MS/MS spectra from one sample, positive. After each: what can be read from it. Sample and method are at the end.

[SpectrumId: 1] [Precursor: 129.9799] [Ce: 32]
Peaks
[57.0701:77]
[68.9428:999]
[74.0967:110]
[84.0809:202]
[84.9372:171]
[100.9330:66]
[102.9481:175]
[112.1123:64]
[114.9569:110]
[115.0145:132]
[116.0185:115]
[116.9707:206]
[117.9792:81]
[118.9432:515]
Likely inorganic or metal-containing ion. The spectrum may be mixed. tR 19.5 min.

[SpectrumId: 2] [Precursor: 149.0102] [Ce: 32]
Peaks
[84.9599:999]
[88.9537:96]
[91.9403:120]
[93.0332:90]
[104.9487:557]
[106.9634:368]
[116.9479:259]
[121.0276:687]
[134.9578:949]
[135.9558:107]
Likely inorganic or metal-containing ion. tR 19.5 min.

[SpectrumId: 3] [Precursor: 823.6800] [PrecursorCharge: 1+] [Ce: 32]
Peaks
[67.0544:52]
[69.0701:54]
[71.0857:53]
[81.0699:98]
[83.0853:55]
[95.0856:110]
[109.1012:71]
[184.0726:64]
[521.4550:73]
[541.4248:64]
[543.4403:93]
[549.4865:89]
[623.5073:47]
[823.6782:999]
Small ions: 109.1012 C8H13+, 95.0856 C7H11+, 83.0853 C6H11+, 81.0699 C6H9+, 71.0857 C5H11+, 69.0701 C5H9+, 67.0544 C5H7+. tR 19.5 min.

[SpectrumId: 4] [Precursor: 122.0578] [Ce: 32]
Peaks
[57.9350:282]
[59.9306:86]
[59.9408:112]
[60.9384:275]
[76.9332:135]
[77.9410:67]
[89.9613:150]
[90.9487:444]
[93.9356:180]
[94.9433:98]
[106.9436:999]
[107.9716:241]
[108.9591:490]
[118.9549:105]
Likely inorganic or metal-containing ion. The spectrum may be mixed. tR 19.5 min.

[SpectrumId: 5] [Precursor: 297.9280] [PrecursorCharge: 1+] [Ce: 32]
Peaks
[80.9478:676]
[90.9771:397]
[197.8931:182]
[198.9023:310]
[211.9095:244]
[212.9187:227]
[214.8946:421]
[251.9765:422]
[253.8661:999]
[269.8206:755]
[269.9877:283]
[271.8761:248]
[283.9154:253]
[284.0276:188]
Likely inorganic or metal-containing ion. tR 19.4 min.

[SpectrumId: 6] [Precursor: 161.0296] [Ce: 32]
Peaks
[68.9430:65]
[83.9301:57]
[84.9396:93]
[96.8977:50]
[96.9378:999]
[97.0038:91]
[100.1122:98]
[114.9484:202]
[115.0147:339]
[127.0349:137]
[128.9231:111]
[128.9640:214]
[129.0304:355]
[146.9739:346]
Likely inorganic or metal-containing ion. The spectrum may be mixed. tR 19.5 min.

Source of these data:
Organism: Homo sapiens
Acquired on: Thermo Q Exactive HF-X Orbitrap
Study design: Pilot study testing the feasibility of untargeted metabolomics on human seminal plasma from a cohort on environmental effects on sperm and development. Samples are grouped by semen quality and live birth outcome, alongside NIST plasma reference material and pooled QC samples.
Material: seminal plasma
Birth outcome: Not-live birth
Clinical group: low semen quality
Run details: seminal quality: LSQ
Study: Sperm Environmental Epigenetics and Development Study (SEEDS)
